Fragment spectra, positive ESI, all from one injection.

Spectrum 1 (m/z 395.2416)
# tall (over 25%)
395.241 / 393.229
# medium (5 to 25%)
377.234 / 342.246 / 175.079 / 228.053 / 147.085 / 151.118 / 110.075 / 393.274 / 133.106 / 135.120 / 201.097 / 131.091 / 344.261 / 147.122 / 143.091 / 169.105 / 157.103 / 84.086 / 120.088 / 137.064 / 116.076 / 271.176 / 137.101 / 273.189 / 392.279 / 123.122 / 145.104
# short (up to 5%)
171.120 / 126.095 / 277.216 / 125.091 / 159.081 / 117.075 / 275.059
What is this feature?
Ion formula probably C20H36NaO6+. RT = 4.6 min

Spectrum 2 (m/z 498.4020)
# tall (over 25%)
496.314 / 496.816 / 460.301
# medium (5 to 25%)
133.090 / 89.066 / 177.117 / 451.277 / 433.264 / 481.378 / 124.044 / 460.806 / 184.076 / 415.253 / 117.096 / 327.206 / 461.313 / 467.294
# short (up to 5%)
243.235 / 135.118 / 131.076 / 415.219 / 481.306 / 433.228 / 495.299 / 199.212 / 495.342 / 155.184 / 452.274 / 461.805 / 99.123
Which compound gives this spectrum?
Ion formula probably C25H56NO8+. Some main peaks are unassigned, so the spectrum may be mixed. RT = 7.1 min

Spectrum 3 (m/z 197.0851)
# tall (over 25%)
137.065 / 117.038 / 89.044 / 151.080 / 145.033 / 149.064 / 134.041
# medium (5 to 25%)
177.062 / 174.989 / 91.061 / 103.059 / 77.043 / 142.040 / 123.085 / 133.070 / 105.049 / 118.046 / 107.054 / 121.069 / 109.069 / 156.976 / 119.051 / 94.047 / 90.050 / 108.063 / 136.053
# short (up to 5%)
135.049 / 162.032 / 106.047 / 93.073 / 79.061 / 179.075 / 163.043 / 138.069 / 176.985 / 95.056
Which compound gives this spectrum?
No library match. Formula candidates: C7H17O4S+, score 0.57. The first would be C7H16O4S as [M+H]+. Under C7H17O4S+: main product ions: 179.075 C7H15O3S+, 151.080 C6H15O2S+, 149.064 C6H13O2S+, 145.033 C6H9O2S+, 137.065 C5H13O2S+, 135.049 C5H11O2S+, 133.070 C6H13OS+, 121.069 C5H13OS+, 117.038 C5H9OS+, 107.054 C4H11OS+, 103.059 C5H11S+, 89.044 C4H9S+, 77.043 C3H9S+. Precursor loses CH2O2 to 151.080, C2H4O2 to 137.065. RT = 3.5 min

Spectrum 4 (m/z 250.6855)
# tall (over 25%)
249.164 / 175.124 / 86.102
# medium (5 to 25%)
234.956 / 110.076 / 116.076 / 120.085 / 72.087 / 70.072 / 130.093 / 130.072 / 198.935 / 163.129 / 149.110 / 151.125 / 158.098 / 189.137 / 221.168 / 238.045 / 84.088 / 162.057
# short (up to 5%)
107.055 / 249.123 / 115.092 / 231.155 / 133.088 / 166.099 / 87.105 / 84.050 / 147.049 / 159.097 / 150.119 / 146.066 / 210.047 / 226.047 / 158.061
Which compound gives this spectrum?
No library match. No formula scored well. RT = 2.9 min

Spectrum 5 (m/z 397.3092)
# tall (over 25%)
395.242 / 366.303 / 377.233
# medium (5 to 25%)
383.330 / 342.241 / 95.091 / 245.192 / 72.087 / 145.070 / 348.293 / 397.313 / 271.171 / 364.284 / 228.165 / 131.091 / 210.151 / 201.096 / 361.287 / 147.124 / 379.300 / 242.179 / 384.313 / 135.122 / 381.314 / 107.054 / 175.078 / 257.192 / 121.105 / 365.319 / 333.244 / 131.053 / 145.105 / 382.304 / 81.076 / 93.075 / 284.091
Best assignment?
Ion formula probably C27H41O2+. A better scan would help confirm this. Some main peaks are unassigned, so the spectrum may be mixed. RT = 4.7 min

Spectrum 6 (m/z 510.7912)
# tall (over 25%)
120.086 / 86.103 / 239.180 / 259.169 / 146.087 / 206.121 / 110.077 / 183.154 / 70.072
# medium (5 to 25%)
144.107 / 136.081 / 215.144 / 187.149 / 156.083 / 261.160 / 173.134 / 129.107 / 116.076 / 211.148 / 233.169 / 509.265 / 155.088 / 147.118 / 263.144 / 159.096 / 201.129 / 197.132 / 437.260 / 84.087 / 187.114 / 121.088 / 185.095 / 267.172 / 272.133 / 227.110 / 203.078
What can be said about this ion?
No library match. No formula scored well. Low-mass fragments fit 173.134 C13H17+, 147.118 C11H15+. RT = 3.5 min

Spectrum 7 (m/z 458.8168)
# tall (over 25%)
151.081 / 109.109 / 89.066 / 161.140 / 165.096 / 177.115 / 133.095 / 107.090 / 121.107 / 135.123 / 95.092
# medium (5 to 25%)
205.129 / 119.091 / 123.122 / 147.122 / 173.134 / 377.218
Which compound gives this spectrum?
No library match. No formula scored well. Low-mass fragments fit 173.134 C13H17+, 161.140 C6H17N4O+. RT = 7.0 min

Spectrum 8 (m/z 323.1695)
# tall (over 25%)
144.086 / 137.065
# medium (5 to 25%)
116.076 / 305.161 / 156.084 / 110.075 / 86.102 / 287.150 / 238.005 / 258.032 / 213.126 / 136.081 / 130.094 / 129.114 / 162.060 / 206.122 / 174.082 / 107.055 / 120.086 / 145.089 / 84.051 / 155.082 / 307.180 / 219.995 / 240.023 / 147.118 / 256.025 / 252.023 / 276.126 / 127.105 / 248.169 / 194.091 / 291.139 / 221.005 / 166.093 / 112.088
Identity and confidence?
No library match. No formula scored well. Precursor loses H2O to 305.161, 2 H2O to 287.150. Low-mass fragments fit 147.118 C11H15+. RT = 2.5 min

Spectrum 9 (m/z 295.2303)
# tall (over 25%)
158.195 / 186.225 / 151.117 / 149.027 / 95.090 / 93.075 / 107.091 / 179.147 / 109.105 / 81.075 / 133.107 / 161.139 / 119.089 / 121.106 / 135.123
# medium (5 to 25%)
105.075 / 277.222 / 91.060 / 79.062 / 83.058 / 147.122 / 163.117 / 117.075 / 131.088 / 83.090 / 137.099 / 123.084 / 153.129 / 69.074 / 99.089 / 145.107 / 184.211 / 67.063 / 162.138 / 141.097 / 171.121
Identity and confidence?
Ion formula probably C18H31O3+. Some main peaks are unassigned, so the spectrum may be mixed. RT = 6.8 min

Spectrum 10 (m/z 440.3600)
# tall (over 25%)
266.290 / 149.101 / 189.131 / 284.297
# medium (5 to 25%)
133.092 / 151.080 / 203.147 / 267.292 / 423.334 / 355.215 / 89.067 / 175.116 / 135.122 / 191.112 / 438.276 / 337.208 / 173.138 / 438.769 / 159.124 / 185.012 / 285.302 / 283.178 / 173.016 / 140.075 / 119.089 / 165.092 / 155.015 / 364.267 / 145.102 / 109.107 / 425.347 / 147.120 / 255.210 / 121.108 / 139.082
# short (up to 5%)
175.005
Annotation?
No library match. No formula scored well. Precursor loses NH3 to 423.334. Low-mass fragments fit 159.124 C6H15N4O+. RT = 6.7 min

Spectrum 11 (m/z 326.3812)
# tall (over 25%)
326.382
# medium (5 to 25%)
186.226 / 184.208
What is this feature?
The ion is C22H48N+. A better scan would help confirm this. RT = 8.4 min

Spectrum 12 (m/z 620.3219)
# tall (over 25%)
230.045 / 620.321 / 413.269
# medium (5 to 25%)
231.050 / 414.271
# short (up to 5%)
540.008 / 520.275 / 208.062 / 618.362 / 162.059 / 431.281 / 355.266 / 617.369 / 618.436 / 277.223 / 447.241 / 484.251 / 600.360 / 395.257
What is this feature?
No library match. Formula candidates: C29H51NO11P+, score 0.19. RT = 6.0 min

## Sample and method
Organism or sample type: Mus musculus
MS platform: impact
Preparation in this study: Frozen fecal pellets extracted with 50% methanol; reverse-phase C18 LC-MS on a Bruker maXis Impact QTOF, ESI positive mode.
Infection phase: post
Method: LC-MS C18 positive ESI, maXis Impact
Health: healthy
Material: feces
Time: day 24 post-infection
Treatment: uninfected control
Latitude and longitude as deposited: 32.84 N, 117.26 W
Extract: 50% methanol
